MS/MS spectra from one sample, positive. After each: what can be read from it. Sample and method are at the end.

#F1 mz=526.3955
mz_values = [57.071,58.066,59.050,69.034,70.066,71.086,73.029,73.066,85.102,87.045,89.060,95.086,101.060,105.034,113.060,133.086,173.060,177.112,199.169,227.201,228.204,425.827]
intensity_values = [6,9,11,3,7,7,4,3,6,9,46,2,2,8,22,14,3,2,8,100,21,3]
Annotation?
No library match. Formula: undetermined. Fragments with one fitting formula: 113.060 C6H9O2+, 89.060 C4H9O2+, 87.045 C4H7O2+, 85.102 C6H13+, 71.086 C5H11+, 70.066 C4H8N+, 59.050 C3H7O+, 57.071 C4H9+. Commonly read as 89.060 (polyethylene glycol unit), though other structures fit. Eluted at 1351 s.

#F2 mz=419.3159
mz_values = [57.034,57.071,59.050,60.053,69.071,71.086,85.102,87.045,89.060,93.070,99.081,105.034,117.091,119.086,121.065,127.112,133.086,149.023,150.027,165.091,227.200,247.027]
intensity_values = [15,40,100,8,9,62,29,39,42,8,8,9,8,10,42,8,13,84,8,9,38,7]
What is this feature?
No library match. Formula: undetermined. Fragments with one fitting formula: 121.065 C8H9O+, 119.086 C9H11+, 117.091 C6H13O2+, 99.081 C6H11O+, 93.070 C7H9+, 89.060 C4H9O2+, 87.045 C4H7O2+, 85.102 C6H13+, 71.086 C5H11+, 69.071 C5H9+, 59.050 C3H7O+. Commonly read as 89.060 (polyethylene glycol unit), though other structures fit. Eluted at 1352 s.

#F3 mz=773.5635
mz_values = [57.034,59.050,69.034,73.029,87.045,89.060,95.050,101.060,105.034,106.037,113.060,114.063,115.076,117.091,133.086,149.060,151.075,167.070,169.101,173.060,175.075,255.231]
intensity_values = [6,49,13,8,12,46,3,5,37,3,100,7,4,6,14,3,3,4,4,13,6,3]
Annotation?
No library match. Formula: undetermined. Fragments with one fitting formula: 117.091 C6H13O2+, 113.060 C6H9O2+, 101.060 C5H9O2+, 89.060 C4H9O2+, 87.045 C4H7O2+, 73.029 C3H5O2+, 69.034 C4H5O+, 59.050 C3H7O+, 57.034 C3H5O+. Commonly read as 89.060 (polyethylene glycol unit), though other structures fit. Eluted at 1352 s.

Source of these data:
Species: Theonella swinhoei
Mass spectrometer: Q Exactive
Sample metadata: strain: yellow chemotype; material: whole sponge
Data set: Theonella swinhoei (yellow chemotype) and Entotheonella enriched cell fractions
